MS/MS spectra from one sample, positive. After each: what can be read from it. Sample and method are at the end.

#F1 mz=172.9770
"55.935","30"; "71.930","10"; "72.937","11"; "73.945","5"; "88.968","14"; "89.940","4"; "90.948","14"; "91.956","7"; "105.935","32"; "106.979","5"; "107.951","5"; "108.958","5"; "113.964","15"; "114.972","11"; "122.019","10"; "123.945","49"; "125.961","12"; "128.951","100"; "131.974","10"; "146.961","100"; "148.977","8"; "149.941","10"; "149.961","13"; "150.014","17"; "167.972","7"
Likely inorganic or metal-containing ion. (p = 0.80). Eluted at 0.3 min.

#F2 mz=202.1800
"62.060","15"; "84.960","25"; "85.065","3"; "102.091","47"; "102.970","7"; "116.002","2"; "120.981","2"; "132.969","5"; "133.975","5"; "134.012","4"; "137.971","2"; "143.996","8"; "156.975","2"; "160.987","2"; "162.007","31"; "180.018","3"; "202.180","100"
[M+H]+ of C11H23NO2; best candidate, uncertain: 4-Hydroxy-1-(2-hydroxyethyl)-2,2,6,6-tetramethylpiperidine, CC1(C)CC(O)CC(C)(C)N1CCO. Eluted at 0.3 min.

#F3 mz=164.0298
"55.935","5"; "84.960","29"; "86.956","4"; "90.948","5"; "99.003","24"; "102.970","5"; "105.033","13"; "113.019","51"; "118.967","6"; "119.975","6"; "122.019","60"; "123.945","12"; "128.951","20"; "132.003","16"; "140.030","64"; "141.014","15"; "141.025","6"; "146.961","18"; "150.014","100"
Precursor loses CH4O to 132.003, C2H2O to 122.019. Eluted at 0.3 min.

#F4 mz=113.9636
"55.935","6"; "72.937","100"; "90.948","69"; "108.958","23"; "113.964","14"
Likely iron adduct ion: FeC2H4NO+. (p = 0.97). Eluted at 0.5 min.

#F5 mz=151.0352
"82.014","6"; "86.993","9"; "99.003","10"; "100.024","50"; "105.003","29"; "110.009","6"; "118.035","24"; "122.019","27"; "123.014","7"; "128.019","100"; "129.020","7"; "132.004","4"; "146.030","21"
Likely magnesium adduct ion: MgC5H7N2O2+. (p = 0.69). Eluted at 0.2 min.

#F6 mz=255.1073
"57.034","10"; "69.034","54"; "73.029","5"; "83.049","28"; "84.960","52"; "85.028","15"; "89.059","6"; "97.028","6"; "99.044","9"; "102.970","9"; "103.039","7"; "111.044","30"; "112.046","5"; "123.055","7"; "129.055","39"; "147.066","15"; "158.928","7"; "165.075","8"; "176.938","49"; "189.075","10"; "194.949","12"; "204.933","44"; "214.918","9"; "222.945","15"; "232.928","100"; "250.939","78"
C9H19O8+; most likely C9H18O8 as [M+H]+. No structure assigned. Some main peaks are unassigned, so the spectrum may be mixed. Eluted at 0.3 min.

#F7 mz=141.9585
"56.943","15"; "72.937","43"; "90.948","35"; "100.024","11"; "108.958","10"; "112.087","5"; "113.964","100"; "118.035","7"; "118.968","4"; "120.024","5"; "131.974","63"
Likely inorganic or metal-containing ion. (p = 0.80). Eluted at 0.2 min.

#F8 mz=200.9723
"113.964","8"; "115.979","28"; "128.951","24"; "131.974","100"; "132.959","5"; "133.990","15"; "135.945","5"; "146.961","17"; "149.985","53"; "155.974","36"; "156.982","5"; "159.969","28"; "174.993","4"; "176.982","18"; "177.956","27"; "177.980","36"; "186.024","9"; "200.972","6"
Likely inorganic or metal-containing ion. (p = 0.80). Eluted at 0.4 min.

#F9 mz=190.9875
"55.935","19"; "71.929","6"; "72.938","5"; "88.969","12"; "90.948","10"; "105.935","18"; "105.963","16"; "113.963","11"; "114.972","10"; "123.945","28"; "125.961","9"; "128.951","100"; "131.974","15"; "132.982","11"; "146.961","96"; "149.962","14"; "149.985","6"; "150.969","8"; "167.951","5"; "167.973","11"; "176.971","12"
Likely inorganic or metal-containing ion. (p = 0.80). Eluted at 0.3 min.

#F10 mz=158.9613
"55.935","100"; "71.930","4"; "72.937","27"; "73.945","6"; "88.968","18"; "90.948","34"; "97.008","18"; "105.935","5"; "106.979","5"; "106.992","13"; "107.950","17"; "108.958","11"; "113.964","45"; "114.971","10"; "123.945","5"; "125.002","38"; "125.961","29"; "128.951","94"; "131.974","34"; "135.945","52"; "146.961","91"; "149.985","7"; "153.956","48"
Likely inorganic or metal-containing ion. (p = 0.80). Eluted at 0.5 min.

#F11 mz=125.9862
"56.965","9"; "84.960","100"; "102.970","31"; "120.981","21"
Likely calcium adduct ion: CaC3H4NO2+. (p = 0.65). Eluted at 0.6 min.

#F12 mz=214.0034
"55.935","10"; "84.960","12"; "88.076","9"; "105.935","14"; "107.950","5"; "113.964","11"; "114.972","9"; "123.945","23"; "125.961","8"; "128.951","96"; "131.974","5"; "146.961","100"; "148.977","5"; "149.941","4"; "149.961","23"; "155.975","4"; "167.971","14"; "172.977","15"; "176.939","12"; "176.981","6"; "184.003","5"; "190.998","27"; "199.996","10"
Likely inorganic or metal-containing ion. (p = 0.80). Eluted at 0.3 min.

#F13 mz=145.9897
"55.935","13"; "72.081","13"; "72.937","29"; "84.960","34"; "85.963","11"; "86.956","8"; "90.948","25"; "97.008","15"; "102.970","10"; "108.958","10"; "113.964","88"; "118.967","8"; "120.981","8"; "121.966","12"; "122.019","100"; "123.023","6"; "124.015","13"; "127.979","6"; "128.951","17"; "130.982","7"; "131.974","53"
Likely inorganic or metal-containing ion. (p = 0.80). Eluted at 0.3 min.

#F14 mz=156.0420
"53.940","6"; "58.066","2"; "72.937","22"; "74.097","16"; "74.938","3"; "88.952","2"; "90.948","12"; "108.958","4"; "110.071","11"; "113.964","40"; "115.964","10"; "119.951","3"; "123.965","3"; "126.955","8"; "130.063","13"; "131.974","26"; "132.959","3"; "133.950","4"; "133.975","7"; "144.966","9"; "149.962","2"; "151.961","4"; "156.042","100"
Ion formula probably C3H11NO4P+. The call may need more than this one scan. Some main peaks are unassigned, so the spectrum may be mixed. Eluted at 0.2 min.

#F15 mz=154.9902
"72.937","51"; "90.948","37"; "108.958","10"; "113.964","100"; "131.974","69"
Likely inorganic or metal-containing ion. (p = 0.80). Eluted at 0.3 min.

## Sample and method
Source: Rattus norvegicus
Instrument: maXis
Preparation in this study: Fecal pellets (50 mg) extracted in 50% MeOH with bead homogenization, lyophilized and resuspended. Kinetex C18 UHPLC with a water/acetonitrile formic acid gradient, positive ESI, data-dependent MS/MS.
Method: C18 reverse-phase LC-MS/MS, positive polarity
Material: feces
Data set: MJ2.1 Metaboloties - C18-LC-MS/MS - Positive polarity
